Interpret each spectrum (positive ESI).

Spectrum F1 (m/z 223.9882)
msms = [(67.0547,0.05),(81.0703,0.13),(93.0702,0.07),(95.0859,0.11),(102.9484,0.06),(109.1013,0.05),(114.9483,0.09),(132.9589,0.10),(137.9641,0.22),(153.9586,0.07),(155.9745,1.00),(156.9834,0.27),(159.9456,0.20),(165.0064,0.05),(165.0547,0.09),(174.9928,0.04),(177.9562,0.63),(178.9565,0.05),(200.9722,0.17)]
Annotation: Likely inorganic or metal-containing ion. Retention 6.7 min.

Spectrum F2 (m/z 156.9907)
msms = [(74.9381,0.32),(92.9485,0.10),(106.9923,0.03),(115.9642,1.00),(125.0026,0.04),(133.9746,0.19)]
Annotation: Likely inorganic or metal-containing ion. Retention 6.7 min.

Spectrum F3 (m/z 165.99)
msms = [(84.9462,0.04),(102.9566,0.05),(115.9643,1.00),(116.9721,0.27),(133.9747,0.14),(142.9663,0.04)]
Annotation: Likely inorganic or metal-containing ion. Retention 6.7 min.

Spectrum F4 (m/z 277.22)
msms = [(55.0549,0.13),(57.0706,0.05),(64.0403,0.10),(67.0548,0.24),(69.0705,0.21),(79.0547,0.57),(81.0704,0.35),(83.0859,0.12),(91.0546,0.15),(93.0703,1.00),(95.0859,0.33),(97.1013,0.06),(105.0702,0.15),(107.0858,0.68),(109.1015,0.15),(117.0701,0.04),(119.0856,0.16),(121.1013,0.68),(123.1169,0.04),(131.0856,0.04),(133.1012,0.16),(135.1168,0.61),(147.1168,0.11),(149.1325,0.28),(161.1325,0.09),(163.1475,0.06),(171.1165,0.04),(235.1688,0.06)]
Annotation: Fragments with one fitting formula: 69.0705 C5H9+, 67.0548 C5H7+. Retention 6.7 min.

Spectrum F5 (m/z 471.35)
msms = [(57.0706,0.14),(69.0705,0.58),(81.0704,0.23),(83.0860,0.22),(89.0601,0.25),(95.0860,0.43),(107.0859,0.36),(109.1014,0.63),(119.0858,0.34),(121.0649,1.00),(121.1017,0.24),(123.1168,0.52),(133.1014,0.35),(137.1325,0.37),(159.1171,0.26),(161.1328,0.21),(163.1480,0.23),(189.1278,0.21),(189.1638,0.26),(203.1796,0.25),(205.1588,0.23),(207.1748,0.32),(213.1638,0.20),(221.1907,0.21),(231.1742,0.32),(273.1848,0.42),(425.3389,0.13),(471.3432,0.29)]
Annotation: Fragments with one fitting formula: 163.1480 C12H19+, 161.1328 C12H17+, 159.1171 C12H15+, 137.1325 C10H17+, 133.1014 C10H13+, 123.1168 C9H15+, 121.1017 C9H13+, 121.0649 C8H9O+, 119.0858 C9H11+, 109.1014 C8H13+, 107.0859 C8H11+, 95.0860 C7H11+, 89.0601 C4H9O2+, 83.0860 C6H11+, 81.0704 C6H9+, 69.0705 C5H9+. Often a marker: 89.0601 (polyethylene glycol unit); isomers are possible. Retention 6.8 min.

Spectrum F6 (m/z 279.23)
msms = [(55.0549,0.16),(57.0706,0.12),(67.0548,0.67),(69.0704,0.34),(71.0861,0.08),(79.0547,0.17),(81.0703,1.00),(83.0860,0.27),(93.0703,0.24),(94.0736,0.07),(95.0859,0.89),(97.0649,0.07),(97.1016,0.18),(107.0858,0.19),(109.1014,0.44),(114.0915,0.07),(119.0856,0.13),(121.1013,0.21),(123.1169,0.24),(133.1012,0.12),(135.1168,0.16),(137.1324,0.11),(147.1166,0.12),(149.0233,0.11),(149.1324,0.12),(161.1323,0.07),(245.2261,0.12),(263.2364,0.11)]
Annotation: Fragments with one fitting formula: 161.1323 C12H17+, 149.1324 C11H17+, 147.1166 C11H15+, 137.1324 C10H17+, 135.1168 C10H15+, 133.1012 C10H13+, 123.1169 C9H15+, 121.1013 C9H13+, 119.0856 C9H11+, 97.1016 C7H13+, 83.0860 C6H11+, 79.0547 C6H7+, 71.0861 C5H11+, 69.0704 C5H9+, 67.0548 C5H7+. Retention 6.7 min.

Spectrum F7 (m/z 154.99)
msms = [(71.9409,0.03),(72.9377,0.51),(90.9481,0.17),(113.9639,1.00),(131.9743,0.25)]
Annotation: Likely inorganic or metal-containing ion. Retention 6.8 min.

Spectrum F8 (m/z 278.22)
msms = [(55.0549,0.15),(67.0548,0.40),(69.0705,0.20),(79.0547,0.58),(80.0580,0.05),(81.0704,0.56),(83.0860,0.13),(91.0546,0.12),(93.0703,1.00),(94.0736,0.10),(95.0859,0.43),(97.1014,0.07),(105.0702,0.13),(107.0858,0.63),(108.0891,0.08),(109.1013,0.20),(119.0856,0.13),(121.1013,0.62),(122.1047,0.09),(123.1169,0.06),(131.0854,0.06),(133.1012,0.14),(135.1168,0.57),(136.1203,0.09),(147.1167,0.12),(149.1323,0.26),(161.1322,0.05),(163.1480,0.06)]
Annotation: A weak lead: FA 18:3;O, C18H30O3, [M+H-H2O]+. The selected precursor is its M+1 isotope peak. Retention 6.7 min.

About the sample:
Organism: Euphorbiaceae
Acquired on: Q-Exactive Plus
Study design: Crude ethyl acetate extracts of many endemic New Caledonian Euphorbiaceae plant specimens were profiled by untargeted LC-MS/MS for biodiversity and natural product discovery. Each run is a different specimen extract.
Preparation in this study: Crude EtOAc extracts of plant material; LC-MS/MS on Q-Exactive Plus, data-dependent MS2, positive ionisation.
Extract: ethyl acetate
Material: plant crude extract
Method: Q-Exactive Plus, ddMS2, positive mode
Setting: New Caledonia
Title: New Caledonian Euphorbiaceae part2
